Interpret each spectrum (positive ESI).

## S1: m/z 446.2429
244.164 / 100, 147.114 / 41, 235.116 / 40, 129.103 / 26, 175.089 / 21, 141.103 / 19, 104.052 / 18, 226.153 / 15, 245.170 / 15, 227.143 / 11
Ion C19H36N5O5S+, likely [M+H]+ of C19H35N5O5S; structure open. A better scan would help confirm this. RT 0.5 min.
Peaks: m/z 244.164 C11H22N3O3+; m/z 227.143 C16H19O+; m/z 226.153 C11H20N3O2+; m/z 175.089 C7H15N2OS+; m/z 129.103 C6H13N2O+; m/z 104.052 C4H10NS+
Candidates for C19H35N5O5S [M+H]+, with the chance of each: 0.19 CSCCC(N)C(=O)NC(C)C(=O)N1CCCC1C(=O)NC(CCCCN)C(=O)O (in silico); 0.81 other

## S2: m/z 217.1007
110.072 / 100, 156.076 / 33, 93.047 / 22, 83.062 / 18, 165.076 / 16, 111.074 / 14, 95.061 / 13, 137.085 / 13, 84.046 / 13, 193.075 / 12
By mass alone: 95.061 C5H7N2+. No confident formula. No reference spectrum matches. RT 0.6 min.

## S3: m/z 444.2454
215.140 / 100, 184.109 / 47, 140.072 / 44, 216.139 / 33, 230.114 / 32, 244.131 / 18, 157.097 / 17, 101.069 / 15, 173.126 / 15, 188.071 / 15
No confident formula. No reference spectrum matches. RT 2.2 min.

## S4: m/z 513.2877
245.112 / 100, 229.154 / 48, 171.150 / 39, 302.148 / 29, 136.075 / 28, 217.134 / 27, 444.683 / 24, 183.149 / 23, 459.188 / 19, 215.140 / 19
By mass alone: 171.150 C9H19N2O+. No confident formula. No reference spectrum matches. RT 4.0 min.

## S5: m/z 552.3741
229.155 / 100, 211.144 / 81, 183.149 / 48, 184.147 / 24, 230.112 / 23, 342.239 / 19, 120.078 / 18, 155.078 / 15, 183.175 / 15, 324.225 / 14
Best ion formula, uncertain: C28H50N5O6+. RT 4.3 min.
Peaks: m/z 230.112 C9H16N3O4+; m/z 229.155 C11H21N2O3+; m/z 211.144 C11H19N2O2+; m/z 183.175 C12H23O+; m/z 183.149 C10H19N2O+
Candidates for C28H49N5O6 [M+H]+, with the chance of each: 0.21 CCC(C)C(N)C(=O)N1CCCC1C(=O)NC(C(=O)N1CCCC1C(=O)NC(C(=O)O)C(C)CC)C(C)CC (in silico); 0.79 other

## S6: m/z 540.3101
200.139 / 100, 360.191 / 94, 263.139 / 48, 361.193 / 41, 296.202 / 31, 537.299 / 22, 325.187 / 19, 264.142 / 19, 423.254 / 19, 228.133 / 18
No confident formula. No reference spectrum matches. RT 4.5 min.

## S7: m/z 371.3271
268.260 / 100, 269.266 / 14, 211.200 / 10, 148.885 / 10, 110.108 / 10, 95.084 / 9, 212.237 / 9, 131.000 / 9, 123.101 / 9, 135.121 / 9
The ion is C21H43N2O3+. Some main peaks are unassigned, so the spectrum may be mixed. RT 6.1 min.

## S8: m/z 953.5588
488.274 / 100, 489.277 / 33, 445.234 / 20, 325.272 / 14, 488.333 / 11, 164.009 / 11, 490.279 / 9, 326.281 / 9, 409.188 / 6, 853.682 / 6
Likely the lipid LPE 17:1 (C22H44NO7P, [2M+Na]+). This ion alone may not settle the call. RT 6.5 min.

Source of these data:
Organism listed for the study: Homo sapiens
Mass spectrometer: maXis
Preparation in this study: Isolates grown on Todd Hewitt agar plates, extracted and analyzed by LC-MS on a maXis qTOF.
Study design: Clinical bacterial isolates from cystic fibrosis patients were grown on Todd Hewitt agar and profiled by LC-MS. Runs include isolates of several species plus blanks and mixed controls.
Medium: Todd Hewitt agar
Material: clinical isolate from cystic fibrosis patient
Project: CF Strains Todd Hewitt Agar
Repository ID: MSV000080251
